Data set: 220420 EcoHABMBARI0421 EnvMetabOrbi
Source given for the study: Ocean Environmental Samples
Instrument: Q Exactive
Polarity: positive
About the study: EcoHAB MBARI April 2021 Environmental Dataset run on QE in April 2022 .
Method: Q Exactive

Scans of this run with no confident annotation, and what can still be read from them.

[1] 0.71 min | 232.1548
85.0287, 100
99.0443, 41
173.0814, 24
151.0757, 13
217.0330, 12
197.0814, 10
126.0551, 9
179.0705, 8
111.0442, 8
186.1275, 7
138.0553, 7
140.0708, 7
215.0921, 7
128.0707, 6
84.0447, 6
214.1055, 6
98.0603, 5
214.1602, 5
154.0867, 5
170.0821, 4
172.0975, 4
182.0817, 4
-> Best ion formula, uncertain: C11H22NO4+. Estimated probability 0.85.
Peak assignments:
m/z 173.0814 C8H13O4+ loss of C3H9N
m/z 172.0975 C8H14NO3+ loss of C3H8O
m/z 170.0821 C8H12NO3+ loss of C3H10O
m/z 154.0867 C8H12NO2+ loss of C3H10O2
m/z 151.0757 C9H11O2+ loss of C2H11NO2
m/z 128.0707 C6H10NO2+
m/z 126.0551 C6H8NO2+
m/z 111.0442 C6H7O2+
m/z 99.0443 C5H7O2+
m/z 98.0603 C5H8NO+
m/z 85.0287 C4H5O2+
m/z 84.0447 C4H6NO+

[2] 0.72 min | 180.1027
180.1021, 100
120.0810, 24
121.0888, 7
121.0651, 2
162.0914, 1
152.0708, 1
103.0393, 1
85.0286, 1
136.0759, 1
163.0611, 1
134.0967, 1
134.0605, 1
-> C10H14NO2+; most likely C10H13NO2 as [M+H]+. No structure assigned. Estimated probability 0.79.
Peak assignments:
m/z 180.1021 C10H14NO2+ (precursor)
m/z 162.0914 C10H12NO+ loss of H2O
m/z 121.0888 C8H11N+•
m/z 121.0651 C8H9O+ loss of C2H5NO
m/z 120.0810 C8H10N+ loss of C2H4O2

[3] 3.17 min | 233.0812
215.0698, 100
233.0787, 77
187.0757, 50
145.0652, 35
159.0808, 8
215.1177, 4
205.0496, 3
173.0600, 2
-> Mass differences fit H2O to 215.0698, CH2O2 to 187.0757. Candidate ion formulas, none certain: C13H13O4+ (69% of fragment height). Top candidate: [M+H]+ of C13H12O4. Under C13H13O4+: peaks explained: 215.0698 C13H11O3+, 187.0757 C12H11O2+, 159.0808 C11H11O+, 145.0652 C10H9O+.

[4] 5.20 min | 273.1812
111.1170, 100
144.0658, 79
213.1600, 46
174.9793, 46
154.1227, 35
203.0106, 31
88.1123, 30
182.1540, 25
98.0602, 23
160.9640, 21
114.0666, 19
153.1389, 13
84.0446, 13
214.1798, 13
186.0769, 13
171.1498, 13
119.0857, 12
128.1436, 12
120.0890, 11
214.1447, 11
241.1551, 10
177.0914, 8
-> Best ion formula, uncertain: C13H25N2O4+. Class: Carboxylic acids and derivatives. Estimated probability 0.57.
Peak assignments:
m/z 241.1551 C12H21N2O3+ loss of CH4O
m/z 214.1798 C12H24NO2+ loss of CHNO2
m/z 214.1447 C11H20NO3+ loss of C2H5NO
m/z 213.1600 C11H21N2O2+ loss of C2H4O2
m/z 186.0769 C8H12NO4+ loss of C5H13N
m/z 182.1540 C11H20NO+ loss of C2H5NO3
m/z 177.0914 C11H13O2+ loss of C2H12N2O2
m/z 171.1498 C9H19N2O+
m/z 154.1227 C9H16NO+
m/z 153.1389 C9H17N2+
m/z 144.0658 C6H10NO3+
m/z 128.1436 C8H18N+
m/z 119.0857 C9H11+
m/z 111.1170 C8H15+
m/z 98.0602 C5H8NO+
m/z 88.1123 C5H14N+
m/z 84.0446 C4H6NO+

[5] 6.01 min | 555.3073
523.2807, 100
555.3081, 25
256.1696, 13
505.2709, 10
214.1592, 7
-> Mass differences fit CH4O to 523.2807. Candidate ion formulas, none certain: C31H43N2O7+ (93% of fragment height). Under C31H43N2O7+: peaks explained: 523.2807 C30H39N2O6+, 505.2709 C30H37N2O5+, 256.1696 C17H22NO+, 214.1592 C15H20N+.

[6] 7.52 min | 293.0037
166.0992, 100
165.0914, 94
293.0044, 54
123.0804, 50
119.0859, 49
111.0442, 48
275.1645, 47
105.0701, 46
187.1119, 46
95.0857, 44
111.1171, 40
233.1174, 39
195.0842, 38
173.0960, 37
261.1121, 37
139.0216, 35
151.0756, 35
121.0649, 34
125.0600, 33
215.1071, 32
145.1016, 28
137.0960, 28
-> Not annotated.

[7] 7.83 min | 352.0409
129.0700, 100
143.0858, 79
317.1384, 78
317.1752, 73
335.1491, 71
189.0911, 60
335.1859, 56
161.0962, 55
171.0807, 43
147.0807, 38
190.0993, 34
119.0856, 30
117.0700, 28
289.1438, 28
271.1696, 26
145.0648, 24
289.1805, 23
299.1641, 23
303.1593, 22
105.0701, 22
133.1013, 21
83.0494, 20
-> Fragments with one fitting formula: 143.0858 C11H11+, 133.1013 C10H13+, 129.0700 C10H9+, 119.0856 C9H11+, 117.0700 C9H9+, 105.0701 C8H9+, 83.0494 C5H7O+.

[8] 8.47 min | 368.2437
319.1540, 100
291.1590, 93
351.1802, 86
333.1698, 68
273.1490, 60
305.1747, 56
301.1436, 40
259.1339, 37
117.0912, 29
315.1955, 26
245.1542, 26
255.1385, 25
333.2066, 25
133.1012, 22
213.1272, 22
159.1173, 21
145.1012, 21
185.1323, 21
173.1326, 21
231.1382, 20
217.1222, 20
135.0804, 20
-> C20H34NO5+; most likely C20H30O5 as [M+NH4]+. No structure assigned. Estimated probability 0.92.
Peak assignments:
m/z 333.2066 C20H29O4+ loss of H2O + NH3
m/z 315.1955 C20H27O3+ loss of 2 H2O + NH3
m/z 305.1747 C18H25O4+ loss of C2H9NO
m/z 291.1590 C17H23O4+ loss of C3H11NO
m/z 273.1490 C17H21O3+ loss of C3H13NO2
m/z 255.1385 C17H19O2+
m/z 185.1323 C14H17+
m/z 173.1326 C13H17+
m/z 159.1173 C12H15+
m/z 145.1012 C11H13+
m/z 135.0804 C9H11O+
m/z 133.1012 C10H13+
m/z 117.0912 C6H13O2+
